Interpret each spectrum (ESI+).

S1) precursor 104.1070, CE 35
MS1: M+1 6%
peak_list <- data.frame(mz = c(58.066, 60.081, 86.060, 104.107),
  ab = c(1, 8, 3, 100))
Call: Likely Choline, C[N+](C)(C)CCO (C5H14NO, [M]+). Eluted at 10.2 min.
Peak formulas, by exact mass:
  58.066: C3H8N+ dimethyliminium
  60.081: C3H10N+ protonated trimethylamine
  104.107: C5H14NO+ precursor
Candidates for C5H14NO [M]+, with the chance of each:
  Choline, C[N+](C)(C)CCO 0.89
  other 0.11

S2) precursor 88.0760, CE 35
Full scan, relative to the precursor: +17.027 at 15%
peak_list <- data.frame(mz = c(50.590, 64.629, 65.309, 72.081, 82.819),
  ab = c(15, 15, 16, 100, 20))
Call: Composition C4H10NO+; not identified further. This scan alone may not settle the call. Eluted at 10.2 min.

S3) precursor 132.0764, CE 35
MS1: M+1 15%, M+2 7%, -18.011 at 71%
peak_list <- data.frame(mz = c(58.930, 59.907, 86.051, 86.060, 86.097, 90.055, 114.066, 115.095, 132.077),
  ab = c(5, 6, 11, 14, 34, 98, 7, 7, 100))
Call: By mass alone: 90.055 C3H8NO2+, 86.060 C4H8NO+. Eluted at 10.2 min.

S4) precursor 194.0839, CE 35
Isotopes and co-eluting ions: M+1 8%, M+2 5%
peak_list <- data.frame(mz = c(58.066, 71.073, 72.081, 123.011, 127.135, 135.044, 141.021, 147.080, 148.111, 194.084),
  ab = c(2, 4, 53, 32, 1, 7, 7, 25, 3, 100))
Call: Ion formula probably C7H16NO3S+. Eluted at 10.3 min.
Peak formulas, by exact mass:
  72.081: C4H10N+ (loss of C3H6O3S)
  123.011: C3H7O3S+ (loss of C4H9N)
  194.084: C7H16NO3S+ precursor

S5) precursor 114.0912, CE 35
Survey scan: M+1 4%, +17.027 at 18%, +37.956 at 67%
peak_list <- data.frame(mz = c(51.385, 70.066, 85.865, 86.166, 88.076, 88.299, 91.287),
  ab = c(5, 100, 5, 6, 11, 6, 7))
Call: Likely formula C6H11NO ([M+H]+, ion C6H12NO+). Eluted at 10.3 min.
Peak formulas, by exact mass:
  70.066: C4H8N+ (loss of C2H4O)
  88.076: C4H10NO+ (loss of C2H2)
Candidates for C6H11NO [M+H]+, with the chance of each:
  2,4,5-trimethyl-2,5-dihydro-1,3-oxazole, CC1=NC(C)OC1C 0.26
  other 0.74

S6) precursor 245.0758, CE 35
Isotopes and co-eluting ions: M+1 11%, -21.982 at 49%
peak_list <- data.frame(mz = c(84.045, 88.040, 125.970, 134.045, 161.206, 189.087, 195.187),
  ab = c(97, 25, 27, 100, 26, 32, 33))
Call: Likely formula C9H12N2O6 ([M+H]+, ion C9H13N2O6+). Eluted at 10.3 min.
Peak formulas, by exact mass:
  84.045: C4H6NO+ (loss of C5H7NO5)
  88.040: C3H6NO2+ (loss of C6H7NO4)
  134.045: C4H8NO4+ (loss of C5H5NO2)
  189.087: C7H13N2O4+ (loss of C2O2)
Candidates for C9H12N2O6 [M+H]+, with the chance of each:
  O=C(O)CN(CC(=O)O)C(=O)C1CCC(=O)N1 0.17
  PyroGlu-Asp, O=C(O)CC(NC(=O)C1CCC(=O)N1)C(=O)O 0.11
  other 0.72

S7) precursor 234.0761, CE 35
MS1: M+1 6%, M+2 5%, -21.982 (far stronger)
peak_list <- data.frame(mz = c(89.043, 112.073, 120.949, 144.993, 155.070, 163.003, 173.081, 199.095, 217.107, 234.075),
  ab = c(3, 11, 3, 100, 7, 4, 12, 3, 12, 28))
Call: [M+Na]+ of C7H17NO4S; best candidate, uncertain: C[N+](C)(CCO)CCCS(=O)(=O)[O-]. Eluted at 10.4 min.
Peak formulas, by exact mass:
  112.073: C4H11NNaO+ (loss of C3H6O3S)
  144.993: C3H6NaO3S+ (loss of C4H11NO)
  234.075: C7H17NNaO4S+ precursor
Candidates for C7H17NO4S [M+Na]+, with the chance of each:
  C[N+](C)(CCO)CCCS(=O)(=O)[O-] 0.59
  other 0.41

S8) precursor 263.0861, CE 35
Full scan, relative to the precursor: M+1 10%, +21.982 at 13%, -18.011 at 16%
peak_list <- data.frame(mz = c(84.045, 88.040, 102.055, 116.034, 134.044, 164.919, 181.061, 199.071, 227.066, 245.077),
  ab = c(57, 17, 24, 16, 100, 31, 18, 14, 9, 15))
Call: [M+H]+ of C9H14N2O7; probably NC(CCC(=O)O)C(=O)NC(CC(=O)O)C(=O)O or a near isomer. Likely class: Carboxylic acids and derivatives. Eluted at 10.5 min.
Peak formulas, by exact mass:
  84.045: C4H6NO+ (loss of C5H9NO6)
  88.040: C3H6NO2+ (loss of C6H9NO5)
  102.055: C4H8NO2+ (loss of C5H7NO5)
  116.034: C4H6NO3+ (loss of C5H9NO4)
  134.044: C4H8NO4+ (loss of C5H7NO3)
  181.061: C8H9N2O3+ (loss of CH6O4)
  199.071: C8H11N2O4+ (loss of CH2O2 + H2O)
  227.066: C9H11N2O5+ (loss of 2 H2O)
  245.077: C9H13N2O6+ (loss of H2O)
Candidates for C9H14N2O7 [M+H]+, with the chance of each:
  NC(CCC(=O)O)C(=O)NC(CC(=O)O)C(=O)O 0.70
  Glutamylaspartate, NC(CCC(=O)NC(CC(=O)O)C(=O)O)C(=O)O 0.07
  other 0.23

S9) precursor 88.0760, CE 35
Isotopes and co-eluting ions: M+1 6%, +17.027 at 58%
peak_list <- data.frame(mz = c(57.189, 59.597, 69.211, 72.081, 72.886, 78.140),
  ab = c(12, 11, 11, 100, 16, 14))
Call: Composition C4H10NO+; not identified further. This scan alone may not settle the call. Eluted at 10.6 min.

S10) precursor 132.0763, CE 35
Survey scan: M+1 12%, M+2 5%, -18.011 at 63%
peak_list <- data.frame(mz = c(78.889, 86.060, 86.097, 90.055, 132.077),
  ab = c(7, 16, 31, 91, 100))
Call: [M+H]+ of C4H9N3O2; best candidate, uncertain: Creatine, CN(CC(=O)O)C(=N)N. Eluted at 10.6 min.
Peak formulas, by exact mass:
  90.055: C3H8NO2+ (loss of CH2N2)
  132.077: C4H10N3O2+ precursor
Candidates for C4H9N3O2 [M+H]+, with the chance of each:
  Creatine, CN(CC(=O)O)C(=N)N 0.68
  other 0.32

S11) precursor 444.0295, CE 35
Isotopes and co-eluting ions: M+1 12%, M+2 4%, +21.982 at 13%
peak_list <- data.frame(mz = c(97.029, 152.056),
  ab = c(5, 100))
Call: Likely Guanosine diphosphate, Nc1nc(=O)c2ncn(C3OC(COP(=O)(O)OP(=O)(O)O)C(O)C3O)c2[nH]1 (C10H15N5O11P2, [M+H]+). Eluted at 10.7 min.
Peak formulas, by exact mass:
  97.029: C5H5O2+
Candidates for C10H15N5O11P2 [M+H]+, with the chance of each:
  Guanosine diphosphate, Nc1nc(=O)c2ncn(C3OC(COP(=O)(O)OP(=O)(O)O)C(O)C3O)c2[nH]1 0.74
  other 0.26

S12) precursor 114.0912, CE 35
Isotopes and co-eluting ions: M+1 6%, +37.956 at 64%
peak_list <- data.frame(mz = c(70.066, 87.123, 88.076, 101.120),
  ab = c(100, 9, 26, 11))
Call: Likely formula C6H11NO ([M+H]+, ion C6H12NO+). Eluted at 10.7 min.
Peak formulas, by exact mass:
  70.066: C4H8N+ (loss of C2H4O)
  88.076: C4H10NO+ (loss of C2H2)
Candidates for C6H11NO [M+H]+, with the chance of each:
  2,4,5-trimethyl-2,5-dihydro-1,3-oxazole, CC1=NC(C)OC1C 0.26
  other 0.74

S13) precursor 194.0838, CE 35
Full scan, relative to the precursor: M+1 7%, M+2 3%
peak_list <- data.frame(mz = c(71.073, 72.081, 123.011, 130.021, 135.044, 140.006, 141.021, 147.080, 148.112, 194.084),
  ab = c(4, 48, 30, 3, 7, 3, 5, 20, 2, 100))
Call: Ion formula probably C7H16NO3S+. Eluted at 10.8 min.
Peak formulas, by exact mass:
  72.081: C4H10N+ (loss of C3H6O3S)
  123.011: C3H7O3S+ (loss of C4H9N)
  194.084: C7H16NO3S+ precursor

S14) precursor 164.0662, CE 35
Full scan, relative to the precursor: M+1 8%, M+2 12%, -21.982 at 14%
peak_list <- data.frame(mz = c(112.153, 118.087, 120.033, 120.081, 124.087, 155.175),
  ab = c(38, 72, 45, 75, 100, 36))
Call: Reads as magnesium adduct ion (MgC6H10N3O+). This scan alone may not settle the call. Eluted at 10.9 min.

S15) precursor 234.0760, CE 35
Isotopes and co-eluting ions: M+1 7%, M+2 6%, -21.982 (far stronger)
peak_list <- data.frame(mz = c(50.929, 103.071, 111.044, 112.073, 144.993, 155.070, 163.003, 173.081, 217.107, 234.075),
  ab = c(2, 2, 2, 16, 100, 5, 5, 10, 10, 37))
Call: [M+Na]+ of C7H17NO4S; best candidate, uncertain: C[N+](C)(CCO)CCCS(=O)(=O)[O-]. Eluted at 10.9 min.
Peak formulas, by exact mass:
  112.073: C4H11NNaO+ (loss of C3H6O3S)
  144.993: C3H6NaO3S+ (loss of C4H11NO)
  163.003: C3H8NaO4S+ (loss of C4H9N)
  234.075: C7H17NNaO4S+ precursor
Candidates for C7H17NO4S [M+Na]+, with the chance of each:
  C[N+](C)(CCO)CCCS(=O)(=O)[O-] 0.59
  other 0.41

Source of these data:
Source: Mus musculus
Acquired on: Thermo Q Exactive Orbitrap
Material: fetal brain
Time: embryonic day 18
Health: diabetic pregnancy (hyperglycemic)
Treatment: 13C-glucose infusion of dam for 3 hours
Genotype: Akita diabetic dam
Sample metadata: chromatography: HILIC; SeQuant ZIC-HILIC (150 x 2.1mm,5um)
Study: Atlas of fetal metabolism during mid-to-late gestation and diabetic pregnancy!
